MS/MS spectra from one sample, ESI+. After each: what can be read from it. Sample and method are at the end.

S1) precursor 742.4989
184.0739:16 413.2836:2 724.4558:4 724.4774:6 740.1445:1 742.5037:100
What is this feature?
Tentatively the lipid PC 32:4;O (C40H72NO9P, [M+H]+). Observed at 3.7 min.
Fragment ions: 742.5037 C40H73NO9P+ precursor; 413.2836 C23H42O4P+; 184.0739 C5H15NO4P+

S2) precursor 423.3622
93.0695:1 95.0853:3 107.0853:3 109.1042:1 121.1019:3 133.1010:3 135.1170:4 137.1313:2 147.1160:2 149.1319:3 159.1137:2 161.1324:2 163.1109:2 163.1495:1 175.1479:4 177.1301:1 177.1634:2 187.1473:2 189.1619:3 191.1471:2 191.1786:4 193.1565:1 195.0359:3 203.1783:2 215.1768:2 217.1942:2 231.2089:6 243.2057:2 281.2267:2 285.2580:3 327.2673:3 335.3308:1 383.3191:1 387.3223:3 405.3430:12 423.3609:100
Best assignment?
Best ion formula, uncertain: C30H47O+. The call may need more than this one scan. Observed at 3.7 min.
Fragment ions: 423.3609 C30H47O+ precursor; 335.3308 C23H43O+ (loss of C7H4); 327.2673 C23H35O+ (loss of C7H12); 285.2580 C21H33+; 281.2267 C21H29+; 217.1942 C16H25+; 203.1783 C15H23+; 191.1786 C14H23+; 187.1473 C14H19+; 177.1634 C13H21+; 175.1479 C13H19+; 163.1495 C12H19+; 163.1109 C11H15O+; 161.1324 C12H17+; 149.1319 C11H17+; 147.1160 C11H15+; 135.1170 C10H15+; 133.1010 C10H13+; 121.1019 C9H13+; 107.0853 C8H11+; 95.0853 C7H11+; 93.0695 C7H9+

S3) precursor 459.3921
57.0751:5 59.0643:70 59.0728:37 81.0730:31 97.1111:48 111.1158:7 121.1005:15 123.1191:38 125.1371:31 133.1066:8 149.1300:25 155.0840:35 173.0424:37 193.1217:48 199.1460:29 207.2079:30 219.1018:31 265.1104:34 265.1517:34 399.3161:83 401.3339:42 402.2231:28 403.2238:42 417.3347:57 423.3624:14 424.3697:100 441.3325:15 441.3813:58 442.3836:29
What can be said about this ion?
Neutral losses: H2O to 441.3813. Small ions: 111.1158 C8H15+. Observed at 3.7 min.

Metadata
Species: Rattus norvegicus
Method: QTOF positive mode
Material: mammary gland fat pad
Project: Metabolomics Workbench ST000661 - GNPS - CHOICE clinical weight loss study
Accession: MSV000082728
